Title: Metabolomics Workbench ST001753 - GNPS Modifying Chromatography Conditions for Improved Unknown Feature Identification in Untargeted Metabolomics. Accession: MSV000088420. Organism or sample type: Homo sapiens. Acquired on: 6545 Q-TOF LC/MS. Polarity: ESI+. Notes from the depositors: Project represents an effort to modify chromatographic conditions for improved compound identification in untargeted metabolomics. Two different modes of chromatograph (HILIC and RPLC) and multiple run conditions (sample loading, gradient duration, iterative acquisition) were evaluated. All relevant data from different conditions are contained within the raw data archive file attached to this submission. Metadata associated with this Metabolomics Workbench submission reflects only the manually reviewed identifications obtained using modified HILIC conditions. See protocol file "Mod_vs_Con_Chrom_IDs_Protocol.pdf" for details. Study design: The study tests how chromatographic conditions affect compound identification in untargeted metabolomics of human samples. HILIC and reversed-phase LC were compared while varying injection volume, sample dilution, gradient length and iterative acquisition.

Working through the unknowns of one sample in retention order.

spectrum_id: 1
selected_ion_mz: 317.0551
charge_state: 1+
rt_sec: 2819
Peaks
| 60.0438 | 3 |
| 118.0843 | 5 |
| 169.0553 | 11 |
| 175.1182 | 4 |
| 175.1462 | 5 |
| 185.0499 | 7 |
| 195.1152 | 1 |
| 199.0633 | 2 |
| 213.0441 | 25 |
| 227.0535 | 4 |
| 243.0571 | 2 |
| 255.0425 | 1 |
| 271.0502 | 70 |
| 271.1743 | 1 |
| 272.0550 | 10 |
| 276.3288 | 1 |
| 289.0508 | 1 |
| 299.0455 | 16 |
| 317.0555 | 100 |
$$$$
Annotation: Neutral losses: H2O to 299.0455, CH2O2 to 271.0502. Candidate ion formulas, none certain: C12H15Cl2N4O2+ (score 0.31, explains 74%). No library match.

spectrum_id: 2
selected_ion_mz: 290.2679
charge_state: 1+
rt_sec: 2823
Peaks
| 45.0336 | 11 | "C2H5O+"
| 56.0499 | 52 | "C3H6N+"
| 74.0592 | 6 | "C3H8NO+"
| 81.0339 | 19 | "C5H5O+"
| 82.9439 | 1 |
| 83.0628 | 11 |
| 85.0971 | 3 |
| 93.0342 | 3 |
| 95.0106 | 13 |
| 98.9740 | 3 |
| 102.0893 | 15 |
| 102.1281 | 1 |
| 109.0643 | 16 | "C7H9O+"
| 118.0846 | 10 |
| 126.9655 | 1 |
| 145.0949 | 11 |
| 169.0783 | 5 |
| 173.1337 | 19 |
| 173.1892 | 1 |
| 193.0965 | 10 |
| 242.2462 | 23 | "C15H32NO+"
| 242.2934 | 1 |
| 243.2524 | 1 |
| 245.2234 | 6 |
| 290.2664 | 100 | "precursor"
$$$$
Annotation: Ion formula probably C16H36NO3+. This spectrum alone may not be enough to confirm it.
Ranked candidates for C16H35NO3 [M+H]+: N,N-bis(2-hydroxyethyl)dodecan-1-amine oxide, CCCCCCCCCCCC[N+]([O-])(CCO)CCO 0.41; not listed 0.59

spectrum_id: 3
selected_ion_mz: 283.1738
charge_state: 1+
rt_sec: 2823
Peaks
| 45.0333 | 100 | "C2H5O+"
| 73.0406 | 10 |
| 87.0454 | 4 |
| 89.0594 | 79 | "C4H9O2+"
| 101.0580 | 12 |
| 131.0685 | 1 |
| 133.0847 | 12 | "C6H13O3+"
| 161.0075 | 3 |
| 169.0873 | 4 |
| 177.0883 | 41 |
| 177.1384 | 1 |
| 210.0081 | 8 |
| 225.1100 | 9 |
| 237.0980 | 3 |
| 239.0349 | 3 |
| 265.2190 | 6 |
$$$$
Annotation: Tentatively Hexaethylene glycol, OCCOCCOCCOCCOCCOCCO (C12H26O7, [M+H]+). This spectrum alone may not be enough to confirm it.
Ranked candidates for C12H26O7 [M+H]+: Hexaethylene glycol, OCCOCCOCCOCCOCCOCCO 0.59; not listed 0.41

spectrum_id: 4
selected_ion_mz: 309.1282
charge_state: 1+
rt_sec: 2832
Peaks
| 84.0437 | 43 | "C4H6NO+"
| 96.0435 | 14 | "C5H6NO+"
| 97.0290 | 11 | "C5H5O2+"
| 109.1005 | 15 | "C8H13+"
| 123.0814 | 11 |
| 126.0554 | 14 | "C6H8NO2+"
| 130.0494 | 100 | "C5H8NO3+"
| 142.0486 | 32 | "C6H8NO3+"
| 142.0830 | 4 |
| 155.1393 | 13 |
| 157.0626 | 6 |
| 159.1132 | 20 | "C7H15N2O2+"
| 162.0539 | 30 | "C9H8NO2+"
| 162.0725 | 41 |
| 163.1973 | 4 |
| 176.0681 | 19 |
| 179.0813 | 14 | "C9H11N2O2+"
| 180.0652 | 12 | "C9H10NO3+"
| 192.0600 | 15 |
| 208.0608 | 44 | "C10H10NO4+"
| 209.0611 | 12 |
| 209.0888 | 11 |
| 225.0889 | 16 |
| 237.0803 | 32 |
| 238.0701 | 45 | "C11H12NO5+"
| 255.0955 | 23 | "C11H15N2O5+"
| 273.1062 | 24 | "C11H17N2O6+"
| 291.1110 | 6 |
$$$$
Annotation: Ion formula probably C11H21N2O8+.

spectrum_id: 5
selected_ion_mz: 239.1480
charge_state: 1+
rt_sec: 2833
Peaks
| 45.0339 | 100 | "C2H5O+"
| 85.0501 | 4 |
| 89.0597 | 17 | "C4H9O2+"
| 94.9188 | 2 |
| 97.0634 | 3 |
| 135.0899 | 4 |
| 151.1066 | 2 |
| 162.0957 | 4 |
| 163.1065 | 10 |
$$$$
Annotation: Tentatively pentaethylene glycol, OCCOCCOCCOCCOCCO (C10H22O6, [M+H]+). This scan alone may not settle the call.
Ranked candidates for C10H22O6 [M+H]+: pentaethylene glycol, OCCOCCOCCOCCOCCO 0.57; not listed 0.43

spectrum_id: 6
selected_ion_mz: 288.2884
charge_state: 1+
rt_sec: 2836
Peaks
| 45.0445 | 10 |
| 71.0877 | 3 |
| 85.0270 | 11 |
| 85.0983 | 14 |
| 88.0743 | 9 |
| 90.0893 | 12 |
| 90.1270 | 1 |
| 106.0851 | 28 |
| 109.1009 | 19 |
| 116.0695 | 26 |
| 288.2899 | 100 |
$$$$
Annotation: Ion formula probably C17H38NO2+.

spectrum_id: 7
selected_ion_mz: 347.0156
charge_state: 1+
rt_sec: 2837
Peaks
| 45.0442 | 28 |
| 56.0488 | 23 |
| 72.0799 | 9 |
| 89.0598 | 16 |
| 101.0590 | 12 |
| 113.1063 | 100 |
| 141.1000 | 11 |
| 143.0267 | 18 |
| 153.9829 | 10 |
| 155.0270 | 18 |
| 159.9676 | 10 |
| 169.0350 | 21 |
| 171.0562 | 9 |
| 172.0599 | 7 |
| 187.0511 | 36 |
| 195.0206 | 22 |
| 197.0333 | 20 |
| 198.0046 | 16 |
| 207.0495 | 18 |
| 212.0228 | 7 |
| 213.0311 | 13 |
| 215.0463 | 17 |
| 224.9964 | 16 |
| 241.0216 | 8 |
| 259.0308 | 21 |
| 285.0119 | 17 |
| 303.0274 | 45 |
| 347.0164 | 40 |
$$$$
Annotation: Neutral losses: CO2 to 303.0274. By mass alone: 113.1063 C6H13N2+, 89.0598 C4H9O2+, 72.0799 C4H10N+, 56.0488 C3H6N+. Possible markers: 89.0598 (polyethylene glycol unit). Candidate ion formulas, none certain: C9H14N2NaO7P2+ (score 0.11, explains 91%). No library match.

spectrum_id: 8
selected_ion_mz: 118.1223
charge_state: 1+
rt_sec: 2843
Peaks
| 42.0353 | 1 |
| 44.0495 | 13 | "C2H6N+"
| 45.0337 | 7 | "C2H5O+"
| 46.0658 | 3 |
| 56.0489 | 1 |
| 57.0569 | 1 |
| 58.0656 | 70 | "C3H8N+"
| 59.0732 | 100 |
| 72.0811 | 15 | "C4H10N+"
| 90.0461 | 1 |
| 90.0899 | 2 |
| 100.1124 | 6 | "C6H14N+"
| 118.1215 | 8 | "precursor"
$$$$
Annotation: [M+H]+ of C6H15NO, probably N,N-Diethylethanolamine, CCN(CC)CCO. Class: Organonitrogen compounds.
Ranked candidates for C6H15NO [M+H]+: N,N-Diethylethanolamine, CCN(CC)CCO 0.80; not listed 0.20

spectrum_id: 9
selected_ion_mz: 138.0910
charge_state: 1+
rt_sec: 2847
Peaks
| 43.0189 | 3 |
| 53.0391 | 14 | "C4H5+"
| 53.0616 | 1 |
| 65.0371 | 5 |
| 77.0364 | 4 |
| 79.0537 | 6 | "C6H7+"
| 91.0564 | 5 |
| 93.0683 | 2 |
| 95.0725 | 14 |
| 106.0610 | 1 |
| 108.0821 | 2 |
| 110.0580 | 3 |
| 120.0784 | 3 |
| 121.0881 | 42 | "C8H11N+•"
| 138.0907 | 100 | "precursor"
$$$$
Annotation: C8H12NO+; most likely C8H11NO as [M+H]+. No structure assigned.
Ranked candidates: 2,4,6-Trimethylpyridine 1-oxide, Cc1cc(C)[n+]([O-])c(C)c1 as [M+H]+ 0.25; 1-hydroxy-2,4,5-trimethylpyridin-1-ium, Cc1cc(C)[n+](O)cc1C as [M]+ 0.13; 1-hydroxy-2,3,6-trimethylpyridin-1-ium, Cc1ccc(C)[n+](O)c1C as [M]+ 0.09; 1-hydroxy-2,3,4-trimethylpyridin-1-ium, Cc1cc[n+](O)c(C)c1C as [M]+ 0.07; 2,3,5-trimethyl-1-oxidopyridin-1-ium, Cc1cc(C)c(C)[n+]([O-])c1 as [M+H]+ 0.04; not listed 0.42

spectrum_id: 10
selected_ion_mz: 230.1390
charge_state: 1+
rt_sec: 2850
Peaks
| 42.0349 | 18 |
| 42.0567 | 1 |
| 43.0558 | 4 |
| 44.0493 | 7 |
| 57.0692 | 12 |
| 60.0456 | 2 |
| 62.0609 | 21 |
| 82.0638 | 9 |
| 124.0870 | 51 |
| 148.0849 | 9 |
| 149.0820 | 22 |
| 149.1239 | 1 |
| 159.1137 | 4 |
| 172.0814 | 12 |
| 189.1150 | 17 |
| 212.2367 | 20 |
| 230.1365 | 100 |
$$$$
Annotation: By mass alone: 62.0609 C2H8NO+, 57.0692 C4H9+, 44.0493 C2H6N+. Formula: undetermined. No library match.

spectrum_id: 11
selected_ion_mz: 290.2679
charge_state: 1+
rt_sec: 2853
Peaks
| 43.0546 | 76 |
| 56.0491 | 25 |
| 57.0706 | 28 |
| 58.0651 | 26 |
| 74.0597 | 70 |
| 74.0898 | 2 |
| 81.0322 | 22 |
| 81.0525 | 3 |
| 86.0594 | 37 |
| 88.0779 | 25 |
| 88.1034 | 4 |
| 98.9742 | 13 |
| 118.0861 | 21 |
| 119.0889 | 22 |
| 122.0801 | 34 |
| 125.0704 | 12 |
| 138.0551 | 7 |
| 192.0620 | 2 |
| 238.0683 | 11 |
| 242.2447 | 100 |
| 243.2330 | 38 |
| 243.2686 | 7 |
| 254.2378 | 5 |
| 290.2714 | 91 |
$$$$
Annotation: By mass alone: 122.0801 C4H12NO3+, 118.0861 C5H12NO2+, 86.0594 C4H8NO+, 74.0597 C3H8NO+, 58.0651 C3H8N+, 57.0706 C4H9+, 56.0491 C3H6N+, 43.0546 C3H7+. Formula: undetermined. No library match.

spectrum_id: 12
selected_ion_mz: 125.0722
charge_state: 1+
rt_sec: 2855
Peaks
| 42.0346 | 46 | "C2H4N+"
| 66.0343 | 10 | "C4H4N+"
| 67.0531 | 22 | "C5H7+"
| 79.0526 | 14 |
| 84.0444 | 100 | "C4H6NO+"
| 96.0705 | 31 |
| 96.0979 | 3 |
$$$$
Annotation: Ion formula probably C6H9N2O+.

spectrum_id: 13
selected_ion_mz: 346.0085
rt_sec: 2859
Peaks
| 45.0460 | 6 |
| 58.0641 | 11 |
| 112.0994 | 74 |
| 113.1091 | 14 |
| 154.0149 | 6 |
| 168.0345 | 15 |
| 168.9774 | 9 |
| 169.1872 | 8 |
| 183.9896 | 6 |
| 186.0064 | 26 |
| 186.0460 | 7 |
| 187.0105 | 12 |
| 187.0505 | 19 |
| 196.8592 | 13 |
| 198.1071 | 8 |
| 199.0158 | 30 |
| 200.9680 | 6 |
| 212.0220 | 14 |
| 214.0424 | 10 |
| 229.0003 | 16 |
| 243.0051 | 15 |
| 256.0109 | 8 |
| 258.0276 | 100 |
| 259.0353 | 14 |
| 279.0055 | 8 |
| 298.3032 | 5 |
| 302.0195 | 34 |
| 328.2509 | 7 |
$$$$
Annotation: Neutral losses: CO2 to 302.0195. By mass alone: 58.0641 C3H8N+. Formula: undetermined. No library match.

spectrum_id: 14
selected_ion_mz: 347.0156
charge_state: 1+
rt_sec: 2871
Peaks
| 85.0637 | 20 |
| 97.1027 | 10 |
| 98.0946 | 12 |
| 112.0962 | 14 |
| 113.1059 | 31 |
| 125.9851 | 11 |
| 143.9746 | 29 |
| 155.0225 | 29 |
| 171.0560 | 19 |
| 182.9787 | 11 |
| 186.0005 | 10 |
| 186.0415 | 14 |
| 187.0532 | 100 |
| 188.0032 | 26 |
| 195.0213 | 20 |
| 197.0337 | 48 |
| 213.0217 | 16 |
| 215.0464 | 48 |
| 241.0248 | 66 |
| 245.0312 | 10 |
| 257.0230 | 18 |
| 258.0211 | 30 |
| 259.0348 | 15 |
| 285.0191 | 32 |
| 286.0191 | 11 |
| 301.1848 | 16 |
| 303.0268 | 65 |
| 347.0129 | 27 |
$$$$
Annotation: Neutral losses: CO2 to 303.0268. Formula: undetermined. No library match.

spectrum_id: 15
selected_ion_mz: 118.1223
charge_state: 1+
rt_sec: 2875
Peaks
| 44.0501 | 19 | "C2H6N+"
| 45.0346 | 10 |
| 46.0646 | 1 |
| 58.0655 | 63 | "C3H8N+"
| 59.0734 | 100 |
| 72.0813 | 10 | "C4H10N+"
| 74.0964 | 5 | "C4H12N+"
| 100.0707 | 1 |
| 100.1112 | 8 | "C6H14N+"
| 103.0574 | 2 |
| 118.1214 | 3 | "precursor"
$$$$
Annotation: [M+H]+ of C6H15NO, probably N,N-Diethylethanolamine, CCN(CC)CCO. Class: Organonitrogen compounds.
Ranked candidates for C6H15NO [M+H]+: N,N-Diethylethanolamine, CCN(CC)CCO 0.80; not listed 0.20
